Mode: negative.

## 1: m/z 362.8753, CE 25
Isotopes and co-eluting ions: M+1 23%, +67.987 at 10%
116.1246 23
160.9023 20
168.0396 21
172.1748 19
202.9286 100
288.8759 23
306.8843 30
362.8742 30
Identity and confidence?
Reads as inorganic or metal-containing ion. RT 18.6 min.

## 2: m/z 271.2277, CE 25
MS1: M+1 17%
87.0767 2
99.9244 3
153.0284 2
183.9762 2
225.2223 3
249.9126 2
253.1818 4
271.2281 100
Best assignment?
Mass differences fit CH2O2 to 225.2223. Composition C16H31O3-; not identified further. This scan alone may not settle the call. RT 18.6 min.

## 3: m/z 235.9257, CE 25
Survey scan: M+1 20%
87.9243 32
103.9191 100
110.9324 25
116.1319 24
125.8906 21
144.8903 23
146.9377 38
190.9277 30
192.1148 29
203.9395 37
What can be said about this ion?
Reads as inorganic or metal-containing ion. RT 18.6 min.

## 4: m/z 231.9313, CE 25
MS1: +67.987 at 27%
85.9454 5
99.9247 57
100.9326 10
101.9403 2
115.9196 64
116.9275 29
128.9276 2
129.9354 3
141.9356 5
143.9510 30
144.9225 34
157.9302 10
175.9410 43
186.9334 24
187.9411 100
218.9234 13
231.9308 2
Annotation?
Reads as inorganic or metal-containing ion. RT 18.6 min.

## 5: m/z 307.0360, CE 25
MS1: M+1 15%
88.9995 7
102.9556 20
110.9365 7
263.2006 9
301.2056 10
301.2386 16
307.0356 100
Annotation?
Reads as inorganic or metal-containing ion. This scan alone may not settle the call. RT 18.5 min.

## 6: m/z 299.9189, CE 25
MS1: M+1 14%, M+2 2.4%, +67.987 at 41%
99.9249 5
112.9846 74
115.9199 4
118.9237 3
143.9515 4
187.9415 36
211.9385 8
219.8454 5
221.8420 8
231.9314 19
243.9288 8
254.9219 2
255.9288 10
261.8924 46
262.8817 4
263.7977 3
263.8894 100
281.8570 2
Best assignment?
Reads as inorganic or metal-containing ion. RT 18.6 min.

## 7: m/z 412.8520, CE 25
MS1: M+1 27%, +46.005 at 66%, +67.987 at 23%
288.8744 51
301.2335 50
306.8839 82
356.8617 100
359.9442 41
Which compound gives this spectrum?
Reads as inorganic or metal-containing ion. RT 18.6 min.

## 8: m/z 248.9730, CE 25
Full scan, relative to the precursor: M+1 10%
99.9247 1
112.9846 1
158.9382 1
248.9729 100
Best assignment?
Reads as inorganic or metal-containing ion. This scan alone may not settle the call. RT 18.6 min.

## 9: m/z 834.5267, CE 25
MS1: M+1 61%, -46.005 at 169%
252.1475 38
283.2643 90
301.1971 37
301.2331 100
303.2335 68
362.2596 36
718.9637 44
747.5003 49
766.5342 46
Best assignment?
Tentative composition C46H77NO10P-. This scan alone may not settle the call. RT 18.7 min.

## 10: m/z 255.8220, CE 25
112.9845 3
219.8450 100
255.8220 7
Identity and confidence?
Reads as inorganic or metal-containing ion. This scan alone may not settle the call. RT 18.6 min.

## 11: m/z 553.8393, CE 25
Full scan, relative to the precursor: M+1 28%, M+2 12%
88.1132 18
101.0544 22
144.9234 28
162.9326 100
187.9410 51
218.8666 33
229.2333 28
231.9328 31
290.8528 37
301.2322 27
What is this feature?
Reads as inorganic or metal-containing ion. RT 18.6 min.

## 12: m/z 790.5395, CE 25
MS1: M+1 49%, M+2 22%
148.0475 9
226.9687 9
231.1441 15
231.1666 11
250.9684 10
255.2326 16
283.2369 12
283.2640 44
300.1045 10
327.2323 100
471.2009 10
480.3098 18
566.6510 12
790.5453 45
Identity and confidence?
C45H77NO8P-; most likely C45H78NO8P as [M-H]-. No structure assigned. Class: Glycerophospholipids. RT 18.7 min.

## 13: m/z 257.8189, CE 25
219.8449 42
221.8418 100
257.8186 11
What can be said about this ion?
Reads as inorganic or metal-containing ion. RT 18.6 min.

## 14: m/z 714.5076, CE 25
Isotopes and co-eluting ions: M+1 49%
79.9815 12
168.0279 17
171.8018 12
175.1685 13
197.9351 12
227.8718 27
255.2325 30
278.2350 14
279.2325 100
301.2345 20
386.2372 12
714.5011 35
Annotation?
C39H73NO8P-; most likely C39H74NO8P as [M-H]-. No structure assigned. Class: Glycerophospholipids. RT 18.6 min.

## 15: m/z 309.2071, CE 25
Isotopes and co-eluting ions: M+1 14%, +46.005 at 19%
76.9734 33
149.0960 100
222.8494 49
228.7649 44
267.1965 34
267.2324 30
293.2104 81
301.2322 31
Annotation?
Mass differences fit C2H2O to 267.1965. Tentative composition C18H29O4-. RT 18.6 min.

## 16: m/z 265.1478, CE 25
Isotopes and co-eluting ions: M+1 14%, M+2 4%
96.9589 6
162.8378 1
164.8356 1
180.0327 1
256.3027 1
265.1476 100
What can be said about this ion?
Tentative composition C12H25O4S-. RT 18.6 min.

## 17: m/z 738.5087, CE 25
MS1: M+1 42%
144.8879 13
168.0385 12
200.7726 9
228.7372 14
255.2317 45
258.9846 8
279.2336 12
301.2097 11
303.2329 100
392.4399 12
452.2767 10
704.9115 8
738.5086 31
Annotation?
C41H73NO8P-; most likely C41H74NO8P as [M-H]-. No structure assigned. RT 18.5 min.

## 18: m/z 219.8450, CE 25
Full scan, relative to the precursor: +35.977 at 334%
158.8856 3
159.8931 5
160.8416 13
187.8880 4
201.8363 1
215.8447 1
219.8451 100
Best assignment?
Reads as inorganic or metal-containing ion. RT 18.7 min.

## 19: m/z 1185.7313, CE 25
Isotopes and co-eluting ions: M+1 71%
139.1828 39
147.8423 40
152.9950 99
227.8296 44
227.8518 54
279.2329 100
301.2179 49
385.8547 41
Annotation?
Tentative composition C63H111O16P2-. This scan alone may not settle the call. RT 18.6 min.
Structure candidates for C63H112O16P2 [M-H]-, most likely first: CCCCCC=CCC=CCCCCCCCC(=O)OCC(O)COP(=O)(O)OCC(O)COP(=O)(O)OCC(COC(=O)CCCCCCCC=CCC=CCCCCC)OC(=O)CCCCCCCC=CCC=CCCCCC, p=27% | 1,2,2'-trilinoleoyl-,1'-monolysocardiolipin, CCCCCC=CCC=CCCCCCCCC(=O)OCC(COP(=O)(O)OCC(O)COP(=O)(O)OCC(CO)OC(=O)CCCCCCCC=CCC=CCCCCC)OC(=O)CCCCCCCC=CCC=CCCCCC, p=10% | none of these, p=63%

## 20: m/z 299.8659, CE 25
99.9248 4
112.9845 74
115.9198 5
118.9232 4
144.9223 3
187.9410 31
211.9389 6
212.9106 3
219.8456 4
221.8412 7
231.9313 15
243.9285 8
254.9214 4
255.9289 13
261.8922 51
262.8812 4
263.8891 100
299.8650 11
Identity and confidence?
Reads as inorganic or metal-containing ion. The spectrum may be mixed. RT 18.7 min.

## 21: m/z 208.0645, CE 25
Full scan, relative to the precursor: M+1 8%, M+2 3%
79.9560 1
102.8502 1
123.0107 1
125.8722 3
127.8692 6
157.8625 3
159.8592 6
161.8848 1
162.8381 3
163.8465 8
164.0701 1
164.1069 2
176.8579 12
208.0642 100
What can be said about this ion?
Reads as inorganic or metal-containing ion. RT 18.7 min.

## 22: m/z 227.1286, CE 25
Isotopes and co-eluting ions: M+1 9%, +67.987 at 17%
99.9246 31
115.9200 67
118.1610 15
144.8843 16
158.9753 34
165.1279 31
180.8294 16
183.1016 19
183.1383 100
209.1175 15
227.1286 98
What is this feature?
Mass differences fit H2O to 209.1175, CO2 to 183.1383. A weak lead: FA 12:2;O2, C12H20O4, [M-H]-. RT 18.7 min.

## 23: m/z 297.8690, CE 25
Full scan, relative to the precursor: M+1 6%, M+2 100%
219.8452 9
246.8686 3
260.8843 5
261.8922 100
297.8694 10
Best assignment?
Reads as inorganic or metal-containing ion. RT 18.6 min.

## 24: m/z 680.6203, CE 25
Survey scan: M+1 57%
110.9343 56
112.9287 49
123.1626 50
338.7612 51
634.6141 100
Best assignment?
Mass differences fit CH2O2 to 634.6141. Composition C42H82NO5-; not identified further. Much of the strong signal is not assigned to this ion. RT 18.7 min.

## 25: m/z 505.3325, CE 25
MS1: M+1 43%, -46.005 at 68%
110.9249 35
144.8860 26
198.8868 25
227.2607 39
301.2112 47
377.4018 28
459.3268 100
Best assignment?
Mass differences fit CH2O2 to 459.3268. Tentative composition C33H45O4-. Much of the strong signal is not assigned to this ion. RT 18.6 min.

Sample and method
Instrument: Thermo Q Exactive Plus Orbitrap
Sample: method: negative mode, reversed phase C18; run type: pooled QC; chromatography: Reversed phase; ACQUITY UPLC CSH C18 (100 x 2.1mm,1.7um); material: Liver
Project: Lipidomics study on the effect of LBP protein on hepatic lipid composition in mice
